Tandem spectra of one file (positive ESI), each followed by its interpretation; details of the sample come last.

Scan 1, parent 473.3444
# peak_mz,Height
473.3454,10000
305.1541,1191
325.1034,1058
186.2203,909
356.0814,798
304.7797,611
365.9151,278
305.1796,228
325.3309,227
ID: Best ion formula, uncertain: C24H50NaO7+. RT 7.6 min.

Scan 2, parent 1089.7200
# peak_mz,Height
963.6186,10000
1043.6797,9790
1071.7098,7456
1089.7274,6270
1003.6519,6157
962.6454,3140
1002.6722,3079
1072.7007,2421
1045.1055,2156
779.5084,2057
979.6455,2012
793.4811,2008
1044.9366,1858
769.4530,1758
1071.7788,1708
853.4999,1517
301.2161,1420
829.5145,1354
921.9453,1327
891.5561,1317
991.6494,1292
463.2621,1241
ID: Neutral losses: H2O to 1071.7098, C2H6O to 1043.6797. Formula: undetermined. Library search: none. RT 7.6 min.

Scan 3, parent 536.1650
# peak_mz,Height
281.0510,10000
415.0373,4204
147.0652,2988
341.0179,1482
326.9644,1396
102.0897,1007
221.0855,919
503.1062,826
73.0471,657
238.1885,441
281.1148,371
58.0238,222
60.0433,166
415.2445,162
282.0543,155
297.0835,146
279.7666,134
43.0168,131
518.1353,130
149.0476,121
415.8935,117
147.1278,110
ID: Likely siloxane background ion. (p = 0.95). RT 7.7 min.

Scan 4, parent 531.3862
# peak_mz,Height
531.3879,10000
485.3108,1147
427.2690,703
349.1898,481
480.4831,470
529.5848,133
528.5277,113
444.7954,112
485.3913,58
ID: The ion is C27H56NaO8+. This ion alone may not settle the call. RT 7.9 min.

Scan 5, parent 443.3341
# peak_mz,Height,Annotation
443.3352,10000,C23H48NaO6+ precursor
261.1293,2059,C10H22NaO6+
130.9401,621,
261.1580,305,
425.1062,136,
ID: Best ion formula, uncertain: C23H48NaO6+. Class: Organooxygen compounds. (p = 0.78). RT 7.9 min.
Ranked candidates for C23H48O6 [M+Na]+: 2-[2-[2-[2-(2-tridecoxyethoxy)ethoxy]ethoxy]ethoxy]ethanol, CCCCCCCCCCCCCOCCOCCOCCOCCOCCO (0.26); CC(C)CCCCCCCCCCOCCOCCOCCOCCOCCO (0.04); other (0.70)

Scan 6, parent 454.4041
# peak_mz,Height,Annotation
83.0847,10000,C6H11+
81.0700,6362,C6H9+
55.0534,6357,C4H7+
60.0428,4587,
454.4021,3438,C31H52NO+ precursor
51.0215,2598,
77.0363,2477,
107.0824,2042,
69.0684,1838,
145.1006,1754,C11H13+
187.1494,1027,
215.1767,600,
147.1172,509,C11H15+
81.1163,490,
97.0999,490,C7H13+
55.0766,461,
83.1118,442,
412.4008,250,
77.0648,245,
347.8342,233,
60.0713,196,
51.0603,170,
ID: Best ion formula, uncertain: C31H52NO+. This scan alone may not settle the call. (p = 0.82). RT 8.1 min.

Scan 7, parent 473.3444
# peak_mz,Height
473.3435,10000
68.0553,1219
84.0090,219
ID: Best ion formula, uncertain: C24H50NaO7+. This scan alone may not settle the call. RT 8.1 min.

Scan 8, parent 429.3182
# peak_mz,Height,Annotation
429.3165,10000,C22H46NaO6+ precursor
163.1095,1969,
261.2595,1284,
261.1295,1245,C10H22NaO6+
ID: Best ion formula, uncertain: C22H46NaO6+. (p = 0.51). RT 8.1 min.

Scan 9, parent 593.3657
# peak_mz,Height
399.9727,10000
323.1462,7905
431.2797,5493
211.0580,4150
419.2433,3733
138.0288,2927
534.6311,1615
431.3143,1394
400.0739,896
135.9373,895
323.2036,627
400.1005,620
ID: Neutral losses: C6H10O5 to 431.3143. Fragments with one fitting formula: 138.0288 C5H4N3O2+. Formula: undetermined. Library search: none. RT 8.2 min.

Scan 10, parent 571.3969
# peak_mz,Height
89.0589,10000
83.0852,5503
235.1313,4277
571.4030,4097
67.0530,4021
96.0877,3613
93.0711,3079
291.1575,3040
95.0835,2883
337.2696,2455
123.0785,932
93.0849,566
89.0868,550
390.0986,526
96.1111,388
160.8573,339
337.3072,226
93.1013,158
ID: Fragments with one fitting formula: 89.0589 C4H9O2+, 83.0852 C6H11+. Often a marker: 89.0589 (polyethylene glycol unit); isomers are possible. Candidate ion formulas, none certain: C33H56NaO6+ 0.22. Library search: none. RT 8.3 min.

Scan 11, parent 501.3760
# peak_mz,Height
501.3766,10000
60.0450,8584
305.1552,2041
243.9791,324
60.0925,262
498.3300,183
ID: Best ion formula, uncertain: C26H54NaO7+. This scan alone may not settle the call. RT 8.3 min.

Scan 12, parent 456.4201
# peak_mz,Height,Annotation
81.0688,10000,C6H9+
60.0434,9014,C2H6NO+
229.1968,7402,
163.1490,7183,C12H19+
105.0688,5981,C8H9+
159.1174,5444,C12H15+
55.0527,4741,
456.4251,4678,
147.1178,4204,
287.2733,4084,C21H35+
397.3788,4016,
93.0683,3718,
111.1160,3667,C8H15+
85.1003,3396,C6H13+
316.3105,3184,C23H40+•
303.3046,3127,C22H39+
257.2244,3013,C19H29+
95.0838,2961,
161.1304,2771,
71.0845,2484,C5H11+
107.0846,2379,C8H11+
121.1006,2334,C9H13+
ID: Best ion formula, uncertain: C31H54NO+. (p = 0.81). RT 8.4 min.

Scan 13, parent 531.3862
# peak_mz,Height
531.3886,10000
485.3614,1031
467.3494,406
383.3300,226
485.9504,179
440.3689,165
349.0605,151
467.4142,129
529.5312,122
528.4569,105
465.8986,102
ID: The ion is C27H56NaO8+. This ion alone may not settle the call. RT 8.4 min.

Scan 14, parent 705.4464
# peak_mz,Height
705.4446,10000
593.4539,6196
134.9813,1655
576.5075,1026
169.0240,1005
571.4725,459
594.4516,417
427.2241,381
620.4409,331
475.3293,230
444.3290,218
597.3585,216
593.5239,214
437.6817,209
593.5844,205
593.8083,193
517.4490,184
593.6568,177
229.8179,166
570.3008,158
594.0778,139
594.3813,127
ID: Best ion formula, uncertain: C38H67NaO8P+. RT 8.4 min.

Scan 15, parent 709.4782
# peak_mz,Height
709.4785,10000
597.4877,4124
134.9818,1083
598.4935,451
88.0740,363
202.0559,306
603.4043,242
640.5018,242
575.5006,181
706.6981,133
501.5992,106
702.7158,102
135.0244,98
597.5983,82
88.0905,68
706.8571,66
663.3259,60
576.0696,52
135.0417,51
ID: The ion is C38H71NaO8P+. RT 8.5 min.

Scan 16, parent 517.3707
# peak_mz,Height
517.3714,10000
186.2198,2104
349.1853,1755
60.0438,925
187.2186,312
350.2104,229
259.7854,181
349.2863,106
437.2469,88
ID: Best ion formula, uncertain: C26H54NaO8+. This scan alone may not settle the call. RT 8.5 min.

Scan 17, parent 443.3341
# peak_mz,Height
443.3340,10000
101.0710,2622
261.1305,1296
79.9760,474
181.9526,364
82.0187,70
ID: Best ion formula, uncertain: C23H48NaO6+. This scan alone may not settle the call. RT 8.6 min.

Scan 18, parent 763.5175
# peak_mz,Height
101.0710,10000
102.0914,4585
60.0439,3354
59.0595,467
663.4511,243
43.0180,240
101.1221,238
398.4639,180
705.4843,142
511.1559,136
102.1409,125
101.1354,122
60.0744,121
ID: Fragments with one fitting formula: 101.0710 C4H9N2O+, 60.0439 C2H6NO+. Formula: undetermined. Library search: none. RT 8.6 min.

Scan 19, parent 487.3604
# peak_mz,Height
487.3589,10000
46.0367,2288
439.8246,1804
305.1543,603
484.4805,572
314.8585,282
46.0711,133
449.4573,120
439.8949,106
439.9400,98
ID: Best ion formula, uncertain: C25H52NaO7+. This scan alone may not settle the call. RT 8.7 min.

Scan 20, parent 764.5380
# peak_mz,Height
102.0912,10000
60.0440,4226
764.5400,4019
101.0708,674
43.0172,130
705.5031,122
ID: Fragments with one fitting formula: 101.0708 C4H9N2O+, 60.0440 C2H6NO+. Formula: undetermined. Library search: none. RT 8.7 min.

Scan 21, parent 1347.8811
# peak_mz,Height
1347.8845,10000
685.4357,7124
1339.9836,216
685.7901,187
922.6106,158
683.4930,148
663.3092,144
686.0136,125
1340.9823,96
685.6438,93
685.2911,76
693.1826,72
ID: The ion is C84H126NaO8P2+. This ion alone may not settle the call. RT 8.7 min.

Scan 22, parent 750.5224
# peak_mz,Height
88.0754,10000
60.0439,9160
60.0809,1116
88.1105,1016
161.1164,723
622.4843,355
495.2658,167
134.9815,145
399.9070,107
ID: Fragments with one fitting formula: 88.0754 C4H10NO+, 60.0809 C3H10N+, 60.0439 C2H6NO+. Formula: undetermined. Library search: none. RT 8.8 min.

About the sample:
Organism or sample type: Thapsia garganica
Preparation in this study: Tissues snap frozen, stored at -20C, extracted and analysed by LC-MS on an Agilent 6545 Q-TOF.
Title: Thapsia Chemical Defense
